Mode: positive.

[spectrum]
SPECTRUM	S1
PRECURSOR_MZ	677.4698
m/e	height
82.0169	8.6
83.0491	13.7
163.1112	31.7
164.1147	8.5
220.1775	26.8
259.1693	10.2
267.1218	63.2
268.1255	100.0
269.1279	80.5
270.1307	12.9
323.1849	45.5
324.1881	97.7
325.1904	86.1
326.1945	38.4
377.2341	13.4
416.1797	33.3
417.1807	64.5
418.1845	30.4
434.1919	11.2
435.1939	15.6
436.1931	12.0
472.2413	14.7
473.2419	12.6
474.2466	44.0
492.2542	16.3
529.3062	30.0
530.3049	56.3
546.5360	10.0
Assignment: Fragments with one fitting formula: 83.0491 C5H7O+. It comes off at 388 s.

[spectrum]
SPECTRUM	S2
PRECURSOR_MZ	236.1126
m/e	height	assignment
84.0809	1.9
86.0963	5.0
99.0440	1.4
113.0596	22.5	C6H9O2+
117.0544	2.0
120.0808	7.9
139.0863	1.4
140.0337	1.4
151.0875	1.1
159.0651	100.0	C7H11O4+ (C2H7NO2 lost)
163.0859	1.2
165.1019	1.6
167.0812	1.2
167.1175	1.7
175.1182	1.6
177.1021	3.5
190.0866	1.7
191.0813	2.3
191.1177	5.3
195.1127	1.7
218.1311	1.7
219.1114	2.2
Assignment: Likely triacetin, CC(=O)OCC(COC(C)=O)OC(C)=O (C9H14O6, [M+NH4]+). (p = 0.88). It comes off at 40 s.
Structure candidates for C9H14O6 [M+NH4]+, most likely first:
- triacetin, CC(=O)OCC(COC(C)=O)OC(C)=O 0.88
- not listed 0.12

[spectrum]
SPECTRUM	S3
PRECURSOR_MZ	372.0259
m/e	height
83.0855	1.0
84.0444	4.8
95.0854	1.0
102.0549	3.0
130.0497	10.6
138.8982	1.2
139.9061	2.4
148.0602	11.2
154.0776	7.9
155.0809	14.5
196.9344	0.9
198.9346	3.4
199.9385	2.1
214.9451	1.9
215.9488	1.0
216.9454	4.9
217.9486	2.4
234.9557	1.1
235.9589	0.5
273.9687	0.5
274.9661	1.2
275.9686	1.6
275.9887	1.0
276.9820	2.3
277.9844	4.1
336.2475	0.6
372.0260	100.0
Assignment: Likely inorganic or metal-containing ion. (p = 0.80). It comes off at 315 s.

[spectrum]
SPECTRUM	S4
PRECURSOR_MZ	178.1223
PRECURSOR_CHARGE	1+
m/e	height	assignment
88.0215	10.2
91.0542	4.8	C7H7+ benzyl/tropylium
94.0650	0.8	C6H8N+ (C5H8O lost)
105.0695	0.6
119.0490	18.2	C8H7O+ (C3H9N lost)
120.0814	0.6
122.0963	6.6	C8H12N+ (C3H4O lost)
134.0596	1.2	C8H8NO+ (C3H8 lost)
134.0964	0.7
136.0755	0.6
148.1117	3.1	C10H14N+ (CH2O lost)
149.0836	4.7	C9H11NO+•
150.0912	1.0	C9H12NO+ (C2H4 lost)
150.1277	6.9	C10H16N+ (CO lost)
172.9522	0.6
178.1224	100.0	C11H16NO+ precursor
Assignment: Likely 4-(Diethylamino)benzaldehyde, CCN(CC)c1ccc(C=O)cc1 (C11H15NO, [M+H]+). Likely class: Benzene and substituted derivatives. (p = 0.89). It comes off at 231 s.
Structure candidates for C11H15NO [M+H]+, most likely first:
- 4-(Diethylamino)benzaldehyde, CCN(CC)c1ccc(C=O)cc1 0.89
- not listed 0.11

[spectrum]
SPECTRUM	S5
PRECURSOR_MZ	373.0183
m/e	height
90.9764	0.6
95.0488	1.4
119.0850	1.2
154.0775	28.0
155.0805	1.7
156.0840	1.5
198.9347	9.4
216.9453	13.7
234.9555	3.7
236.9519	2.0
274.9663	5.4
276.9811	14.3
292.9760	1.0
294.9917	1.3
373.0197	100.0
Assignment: Likely inorganic or metal-containing ion. (p = 0.80). It comes off at 341 s.

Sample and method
Source: Homo sapiens
Instrument: Q Exactive
Extract: methanol-water (1:1)
Material: tooth powder
Clinical group: no disease reported
Method: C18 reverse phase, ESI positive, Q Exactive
Data set: phase2 1000 teeth
Tags: Teeth, Stains
